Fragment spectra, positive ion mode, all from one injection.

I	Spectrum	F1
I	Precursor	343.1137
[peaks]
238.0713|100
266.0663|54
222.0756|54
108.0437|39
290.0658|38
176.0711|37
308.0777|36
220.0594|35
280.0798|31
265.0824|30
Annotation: Best ion formula, uncertain: C14H19N2O8+. Estimated probability 0.69. Retention time: 143 s.
Peaks: 108.0437 = C6H6NO+; 176.0711 = C10H10NO2+; 220.0594 = C11H10NO4+; 222.0756 = C11H12NO4+; 238.0713 = C11H12NO5+; 265.0824 = C12H13N2O5+ loss of C2H6O3; 266.0663 = C12H12NO6+ loss of C2H7NO2; 280.0798 = C13H14NO6+ loss of CH5NO2; 290.0658 = C14H12NO6+ loss of 2 H2O + NH3; 308.0777 = C14H14NO7+ loss of H2O + NH3

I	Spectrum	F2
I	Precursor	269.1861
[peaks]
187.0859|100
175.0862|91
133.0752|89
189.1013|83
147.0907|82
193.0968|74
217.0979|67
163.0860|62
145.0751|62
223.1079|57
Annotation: No annotation. Retention time: 143 s.

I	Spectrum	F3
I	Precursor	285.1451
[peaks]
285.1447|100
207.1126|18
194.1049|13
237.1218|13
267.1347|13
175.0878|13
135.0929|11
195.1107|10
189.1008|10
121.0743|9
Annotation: Likely formula C13H20N2O5 ([M+H]+, ion C13H21N2O5+). Estimated probability 0.88. Retention time: 136 s.
Peaks: 189.1008 = C11H13N2O+ loss of C2H8O4; 194.1049 = C10H14N2O2+•; 207.1126 = C11H15N2O2+ loss of C2H6O3; 237.1218 = C12H17N2O3+ loss of CH4O2; 267.1347 = C13H19N2O4+ loss of H2O; 285.1447 = C13H21N2O5+ precursor

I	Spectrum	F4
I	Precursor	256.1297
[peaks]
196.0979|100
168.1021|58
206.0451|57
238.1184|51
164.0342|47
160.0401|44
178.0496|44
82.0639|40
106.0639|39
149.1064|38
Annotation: Precursor loses H2O to 238.1184. Retention time: 146 s.

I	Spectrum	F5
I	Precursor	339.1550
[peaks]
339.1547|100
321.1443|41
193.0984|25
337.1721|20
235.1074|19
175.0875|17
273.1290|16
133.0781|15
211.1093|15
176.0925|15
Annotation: Best ion formula, uncertain: C16H23N2O6+. Estimated probability 0.58. Retention time: 135 s.
Peaks: 175.0875 = C10H11N2O+; 176.0925 = C7H14NO4+; 193.0984 = C10H13N2O2+; 235.1074 = C12H15N2O3+; 321.1443 = C16H21N2O5+ loss of H2O; 339.1547 = C16H23N2O6+ precursor

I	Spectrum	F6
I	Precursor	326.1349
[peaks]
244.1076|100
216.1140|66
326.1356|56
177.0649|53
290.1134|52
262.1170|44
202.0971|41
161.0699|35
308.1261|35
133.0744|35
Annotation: Likely formula C14H19N3O6 ([M+H]+, ion C14H20N3O6+). Estimated probability 0.83. Retention time: 133 s.
Peaks: 161.0699 = C9H9N2O+; 177.0649 = C9H9N2O2+; 202.0971 = C11H12N3O+; 216.1140 = C12H14N3O+; 244.1076 = C13H14N3O2+ loss of CH6O4; 262.1170 = C13H16N3O3+ loss of CH2O2 + H2O; 290.1134 = C14H16N3O4+ loss of 2 H2O; 308.1261 = C14H18N3O5+ loss of H2O; 326.1356 = C14H20N3O6+ precursor

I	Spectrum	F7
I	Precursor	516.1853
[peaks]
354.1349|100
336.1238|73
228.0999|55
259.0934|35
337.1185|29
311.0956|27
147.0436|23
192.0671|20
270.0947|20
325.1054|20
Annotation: Precursor loses C6H10O5 to 354.1349, C6H12O6 to 336.1238. Retention time: 136 s.

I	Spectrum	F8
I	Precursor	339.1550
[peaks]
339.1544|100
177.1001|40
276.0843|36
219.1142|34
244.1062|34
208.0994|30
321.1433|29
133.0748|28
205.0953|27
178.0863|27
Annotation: Best ion formula, uncertain: C16H23N2O6+. Estimated probability 0.53. Retention time: 136 s.
Peaks: 133.0748 = C8H9N2+; 178.0863 = C10H12NO2+; 208.0994 = C14H12N2+•; 219.1142 = C12H15N2O2+; 244.1062 = C10H16N2O5+•; 276.0843 = C14H14NO5+ loss of C2H9NO; 321.1433 = C16H21N2O5+ loss of H2O; 339.1544 = C16H23N2O6+ precursor

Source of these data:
Organism or sample type: Solanum tuberosum
Acquired on: maXis Impact
Method: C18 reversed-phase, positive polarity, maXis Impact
Flesh color: Red
Treatment: Chips
Strain: Mountain Rose
Material: potato tuber
Data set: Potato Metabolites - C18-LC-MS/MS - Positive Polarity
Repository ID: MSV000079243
